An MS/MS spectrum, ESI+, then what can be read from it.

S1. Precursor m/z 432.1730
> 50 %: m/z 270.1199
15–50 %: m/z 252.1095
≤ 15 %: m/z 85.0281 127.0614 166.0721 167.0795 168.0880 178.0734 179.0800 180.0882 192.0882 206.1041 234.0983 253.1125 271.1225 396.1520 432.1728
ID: Best ion formula, uncertain: C15H30NO13+. Elutes at 1.3 min.

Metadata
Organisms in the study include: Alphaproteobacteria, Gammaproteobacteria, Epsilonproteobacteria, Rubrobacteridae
Mass spectrometer: maXis
Extract: acetone extract of biomass
Material: bacterial cells
Method: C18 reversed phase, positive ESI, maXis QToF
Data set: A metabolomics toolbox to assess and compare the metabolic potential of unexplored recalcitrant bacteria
